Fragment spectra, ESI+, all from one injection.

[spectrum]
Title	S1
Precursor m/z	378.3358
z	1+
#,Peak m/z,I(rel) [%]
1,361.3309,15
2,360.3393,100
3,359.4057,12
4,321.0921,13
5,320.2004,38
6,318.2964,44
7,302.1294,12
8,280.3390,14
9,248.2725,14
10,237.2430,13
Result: Ion formula C22H45NNaO2+; adduct and structure open. Another ion of the same compound would help confirm this. Some main peaks are unassigned, so the spectrum may be mixed. Observed at 29.6 min.

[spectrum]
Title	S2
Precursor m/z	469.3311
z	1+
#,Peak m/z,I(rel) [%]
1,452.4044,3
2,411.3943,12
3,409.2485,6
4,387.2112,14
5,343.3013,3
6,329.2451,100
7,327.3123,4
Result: Tentative composition C28H46NaO4+. A better scan would help confirm this. Observed at 29.7 min.

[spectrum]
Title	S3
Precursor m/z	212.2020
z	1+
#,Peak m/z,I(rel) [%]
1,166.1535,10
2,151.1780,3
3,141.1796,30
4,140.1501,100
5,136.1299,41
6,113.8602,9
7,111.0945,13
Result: Tentative composition C13H26NO+. A better scan would help confirm this. Some main peaks are unassigned, so the spectrum may be mixed. Observed at 29.8 min.

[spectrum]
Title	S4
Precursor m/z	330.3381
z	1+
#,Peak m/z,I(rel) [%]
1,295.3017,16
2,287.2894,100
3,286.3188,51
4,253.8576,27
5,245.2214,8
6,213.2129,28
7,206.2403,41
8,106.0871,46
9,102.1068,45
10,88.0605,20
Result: Ion formula C20H44NO2+; adduct and structure open. Some main peaks are unassigned, so the spectrum may be mixed. Observed at 29.1 min.

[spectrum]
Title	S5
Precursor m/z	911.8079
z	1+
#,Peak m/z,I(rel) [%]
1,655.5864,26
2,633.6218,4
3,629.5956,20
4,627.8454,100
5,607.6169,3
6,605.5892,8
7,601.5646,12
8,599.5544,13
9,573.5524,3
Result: Tentative composition C57H108NaO6+. A better scan would help confirm this. Some main peaks are unassigned, so the spectrum may be mixed. Observed at 29.1 min.

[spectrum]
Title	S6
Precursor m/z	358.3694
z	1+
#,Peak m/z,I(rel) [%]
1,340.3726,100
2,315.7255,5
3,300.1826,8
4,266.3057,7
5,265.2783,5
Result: Tentative composition C22H48NO2+. Observed at 29.1 min.

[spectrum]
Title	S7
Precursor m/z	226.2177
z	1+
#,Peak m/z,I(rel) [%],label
1,209.1989,16,
2,208.2075,17,C14H26N+ loss of H2O
3,194.1807,7,
4,193.2086,5,
5,155.1987,24,
6,154.1252,19,
7,150.1323,16,
8,140.1608,8,
9,100.0969,24,
10,86.1097,100,
Result: Tentative composition C14H28NO+. Confidence 0.70. Observed at 29.4 min.
Structure candidates for C14H28NO [M]+, most likely first: CC1CCC(C)(C(=O)C[N+](C)(C)C)C1(C)C, p=13%; none of these, p=87%

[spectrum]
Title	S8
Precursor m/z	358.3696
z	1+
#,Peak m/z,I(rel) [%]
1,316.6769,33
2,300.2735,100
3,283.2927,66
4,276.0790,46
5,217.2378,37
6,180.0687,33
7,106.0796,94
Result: Tentative composition C22H48NO2+. Some main peaks are unassigned, so the spectrum may be mixed. Observed at 29.8 min.

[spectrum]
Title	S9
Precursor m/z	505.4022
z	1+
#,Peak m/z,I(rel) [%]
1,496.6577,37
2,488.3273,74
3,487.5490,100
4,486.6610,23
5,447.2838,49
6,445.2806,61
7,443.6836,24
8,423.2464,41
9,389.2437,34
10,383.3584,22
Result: Tentative composition C30H53N2O4+. A better scan would help confirm this. Some main peaks are unassigned, so the spectrum may be mixed. Observed at 29.6 min.

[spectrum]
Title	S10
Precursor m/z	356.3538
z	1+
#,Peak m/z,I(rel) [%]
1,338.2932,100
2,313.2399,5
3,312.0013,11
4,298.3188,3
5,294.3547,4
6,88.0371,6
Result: Tentative composition C22H46NO2+. Some main peaks are unassigned, so the spectrum may be mixed. Observed at 29.1 min.

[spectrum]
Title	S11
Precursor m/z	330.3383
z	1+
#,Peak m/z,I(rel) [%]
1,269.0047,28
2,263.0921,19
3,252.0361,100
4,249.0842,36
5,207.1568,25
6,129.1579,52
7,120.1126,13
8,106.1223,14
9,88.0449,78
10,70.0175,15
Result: Tentative composition C20H44NO2+. Some main peaks are unassigned, so the spectrum may be mixed. Observed at 29.8 min.

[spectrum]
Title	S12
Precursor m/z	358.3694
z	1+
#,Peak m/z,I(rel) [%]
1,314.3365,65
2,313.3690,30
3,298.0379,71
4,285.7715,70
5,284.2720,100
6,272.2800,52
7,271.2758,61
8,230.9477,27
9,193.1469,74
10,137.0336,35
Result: Ion formula C22H48NO2+; adduct and structure open. Observed at 29.7 min.

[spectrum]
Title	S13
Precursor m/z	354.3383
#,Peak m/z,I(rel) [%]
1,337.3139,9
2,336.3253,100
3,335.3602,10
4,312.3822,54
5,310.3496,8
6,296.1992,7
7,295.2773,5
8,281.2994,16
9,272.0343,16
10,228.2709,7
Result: Tentative composition C22H44NO2+. Observed at 29.8 min.

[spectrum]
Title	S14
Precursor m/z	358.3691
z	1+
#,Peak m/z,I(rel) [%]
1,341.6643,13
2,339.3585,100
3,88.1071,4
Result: Tentative composition C22H48NO2+. Some main peaks are unassigned, so the spectrum may be mixed. Observed at 29.4 min.

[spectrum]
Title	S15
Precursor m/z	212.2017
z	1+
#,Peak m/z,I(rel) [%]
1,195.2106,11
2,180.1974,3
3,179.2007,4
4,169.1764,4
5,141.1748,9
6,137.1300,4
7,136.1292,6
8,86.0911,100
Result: Ion formula C13H26NO+; adduct and structure open. A better scan would help confirm this. Some main peaks are unassigned, so the spectrum may be mixed. Observed at 29.4 min.

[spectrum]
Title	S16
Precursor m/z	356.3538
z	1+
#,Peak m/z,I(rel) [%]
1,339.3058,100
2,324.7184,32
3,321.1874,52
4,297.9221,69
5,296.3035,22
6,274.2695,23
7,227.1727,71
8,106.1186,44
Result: Tentative composition C22H46NO2+. Observed at 29.5 min.

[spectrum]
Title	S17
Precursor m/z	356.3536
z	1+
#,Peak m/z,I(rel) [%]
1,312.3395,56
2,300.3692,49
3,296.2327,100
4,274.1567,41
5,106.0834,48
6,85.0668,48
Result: Tentative composition C22H46NO2+. Observed at 29.4 min.

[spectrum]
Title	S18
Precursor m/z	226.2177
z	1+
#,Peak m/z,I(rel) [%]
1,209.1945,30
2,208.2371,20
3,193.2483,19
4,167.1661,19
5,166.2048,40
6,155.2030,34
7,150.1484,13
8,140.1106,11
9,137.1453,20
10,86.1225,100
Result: Tentative composition C14H28NO+. A better scan would help confirm this. Some main peaks are unassigned, so the spectrum may be mixed. Observed at 29.7 min.

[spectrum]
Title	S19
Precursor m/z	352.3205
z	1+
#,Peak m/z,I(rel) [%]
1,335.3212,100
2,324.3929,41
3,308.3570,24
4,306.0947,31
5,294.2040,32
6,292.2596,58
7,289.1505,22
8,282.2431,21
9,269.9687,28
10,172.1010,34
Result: Tentative composition C20H43NNaO2+. Another ion of the same compound would help confirm this. Some main peaks are unassigned, so the spectrum may be mixed. Observed at 29.9 min.

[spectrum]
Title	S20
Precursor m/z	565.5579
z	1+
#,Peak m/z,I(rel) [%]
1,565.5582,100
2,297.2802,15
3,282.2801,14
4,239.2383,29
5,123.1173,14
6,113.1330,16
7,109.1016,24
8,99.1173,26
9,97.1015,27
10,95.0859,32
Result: Tentative formulas, best first: C37H73O3+ 0.68. If right, neutral C37H72O3, [M+H]+. Under C37H73O3+: assigned ions: 297.2802 C19H37O2+, 239.2383 C16H31O+, 123.1173 C9H15+, 113.1330 C8H17+, 109.1016 C8H13+, 99.1173 C7H15+, 97.1015 C7H13+, 95.0859 C7H11+. Observed at 29.4 min.

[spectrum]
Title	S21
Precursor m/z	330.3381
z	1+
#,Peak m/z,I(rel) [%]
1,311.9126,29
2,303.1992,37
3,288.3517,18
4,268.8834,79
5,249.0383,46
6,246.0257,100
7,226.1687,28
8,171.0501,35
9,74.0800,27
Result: Tentative composition C20H44NO2+. Some main peaks are unassigned, so the spectrum may be mixed. Observed at 29.5 min.

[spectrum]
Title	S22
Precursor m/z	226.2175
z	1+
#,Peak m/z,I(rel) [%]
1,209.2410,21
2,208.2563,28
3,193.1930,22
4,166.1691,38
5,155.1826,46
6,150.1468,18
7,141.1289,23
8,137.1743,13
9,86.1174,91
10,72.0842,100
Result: Tentative composition C14H28NO+. A better scan would help confirm this. Some main peaks are unassigned, so the spectrum may be mixed. Observed at 29.1 min.

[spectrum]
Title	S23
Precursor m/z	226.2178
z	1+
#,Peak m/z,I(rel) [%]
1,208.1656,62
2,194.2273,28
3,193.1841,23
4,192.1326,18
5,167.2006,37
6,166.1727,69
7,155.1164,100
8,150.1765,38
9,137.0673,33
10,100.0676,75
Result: Tentative composition C14H28NO+. A better scan would help confirm this. Some main peaks are unassigned, so the spectrum may be mixed. Observed at 29.6 min.

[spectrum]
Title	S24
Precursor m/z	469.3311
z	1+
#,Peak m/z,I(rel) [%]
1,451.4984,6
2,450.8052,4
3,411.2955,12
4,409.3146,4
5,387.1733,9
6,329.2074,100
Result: Tentative composition C28H46NaO4+. A better scan would help confirm this. Observed at 29.6 min.

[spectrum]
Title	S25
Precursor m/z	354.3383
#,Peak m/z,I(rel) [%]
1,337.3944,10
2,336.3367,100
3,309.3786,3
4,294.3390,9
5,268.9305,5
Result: Tentative composition C22H44NO2+. A better scan would help confirm this. Some main peaks are unassigned, so the spectrum may be mixed. Observed at 29.3 min.

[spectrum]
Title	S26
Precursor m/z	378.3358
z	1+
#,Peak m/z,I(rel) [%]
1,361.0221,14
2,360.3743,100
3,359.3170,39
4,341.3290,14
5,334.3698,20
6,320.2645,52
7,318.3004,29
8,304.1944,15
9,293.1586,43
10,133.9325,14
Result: Ion formula C22H45NNaO2+; adduct and structure open. Another ion of the same compound would help confirm this. Some main peaks are unassigned, so the spectrum may be mixed. Observed at 29.7 min.

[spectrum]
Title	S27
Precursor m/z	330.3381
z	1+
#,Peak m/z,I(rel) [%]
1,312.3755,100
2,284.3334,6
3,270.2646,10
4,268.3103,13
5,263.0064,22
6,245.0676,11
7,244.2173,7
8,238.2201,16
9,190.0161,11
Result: Tentative composition C20H44NO2+. Some main peaks are unassigned, so the spectrum may be mixed. Observed at 29.7 min.

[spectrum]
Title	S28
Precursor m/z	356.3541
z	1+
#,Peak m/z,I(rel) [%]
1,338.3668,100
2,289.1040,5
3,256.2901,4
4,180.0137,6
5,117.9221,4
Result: Tentative composition C22H46NO2+. Some main peaks are unassigned, so the spectrum may be mixed. Observed at 29.8 min.

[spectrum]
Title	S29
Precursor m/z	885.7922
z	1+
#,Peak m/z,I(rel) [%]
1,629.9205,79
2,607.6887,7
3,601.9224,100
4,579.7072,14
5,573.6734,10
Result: Ion formula C55H106NaO6+; adduct and structure open. A better scan would help confirm this. Some main peaks are unassigned, so the spectrum may be mixed. Observed at 29.1 min.

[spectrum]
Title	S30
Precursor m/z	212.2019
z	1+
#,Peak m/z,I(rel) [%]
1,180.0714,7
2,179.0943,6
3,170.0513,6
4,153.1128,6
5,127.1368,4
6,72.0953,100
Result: Tentative composition C13H26NO+. Some main peaks are unassigned, so the spectrum may be mixed. Observed at 29.7 min.

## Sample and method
Organism or sample type: Homo sapiens
Mass spectrometer: LTQ Orbitrap Velos
Material: cells
Treatment: viral protein orf10 plasmid
Time: 48 h
Strain: HEK293T
Title: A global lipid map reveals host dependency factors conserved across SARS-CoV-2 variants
